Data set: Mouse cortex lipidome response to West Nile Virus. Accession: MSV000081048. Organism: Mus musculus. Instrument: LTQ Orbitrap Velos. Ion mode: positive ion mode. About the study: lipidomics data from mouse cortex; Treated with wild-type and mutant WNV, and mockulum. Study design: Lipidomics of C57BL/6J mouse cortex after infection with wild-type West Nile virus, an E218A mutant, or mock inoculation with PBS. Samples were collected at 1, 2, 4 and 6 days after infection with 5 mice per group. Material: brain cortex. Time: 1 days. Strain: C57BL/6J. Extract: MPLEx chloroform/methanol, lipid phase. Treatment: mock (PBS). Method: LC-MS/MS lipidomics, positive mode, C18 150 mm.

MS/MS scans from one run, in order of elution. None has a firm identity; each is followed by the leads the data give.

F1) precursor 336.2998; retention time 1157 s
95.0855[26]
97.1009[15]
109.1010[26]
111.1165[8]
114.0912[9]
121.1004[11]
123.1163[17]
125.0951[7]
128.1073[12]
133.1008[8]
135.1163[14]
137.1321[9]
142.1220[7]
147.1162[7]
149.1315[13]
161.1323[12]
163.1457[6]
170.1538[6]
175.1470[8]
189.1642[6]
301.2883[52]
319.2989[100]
By mass alone: 170.1538 C10H20NO+, 161.1323 C12H17+, 149.1315 C11H17+, 147.1162 C11H15+, 137.1321 C10H17+, 135.1163 C10H15+, 133.1008 C10H13+, 128.1073 C7H14NO+, 123.1163 C9H15+, 121.1004 C9H13+, 114.0912 C6H12NO+, 111.1165 C8H15+, 109.1010 C8H13+, 97.1009 C7H13+, 95.0855 C7H11+.

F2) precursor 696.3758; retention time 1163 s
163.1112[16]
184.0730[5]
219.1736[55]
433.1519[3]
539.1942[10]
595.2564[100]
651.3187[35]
Candidate ion formulas, none certain: C32H58NO15+, score 0.71. Under C32H58NO15+: fragment formulas: 651.3187 C30H51O15+, 595.2564 C26H43O15+, 539.1942 C22H35O15+, 219.1736 C15H23O+, 163.1112 C11H15O+. Mass differences fit C2H7N to 651.3187.

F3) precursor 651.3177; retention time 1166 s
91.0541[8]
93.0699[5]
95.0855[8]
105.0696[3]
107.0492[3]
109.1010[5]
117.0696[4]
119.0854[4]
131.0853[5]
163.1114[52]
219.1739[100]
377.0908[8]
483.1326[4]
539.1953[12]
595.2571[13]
Candidate ion formulas, none certain: C30H51O15+, score 0.68. Top candidate: [M+H]+ of C30H50O15. Under C30H51O15+: peaks explained: 595.2571 C26H43O15+, 539.1953 C22H35O15+, 377.0908 C11H21O14+, 219.1739 C15H23O+, 163.1114 C11H15O+, 131.0853 C10H11+, 109.1010 C8H13+, 95.0855 C7H11+, 93.0699 C7H9+, 91.0541 C7H7+. Mass differences fit C4H8 to 595.2571.
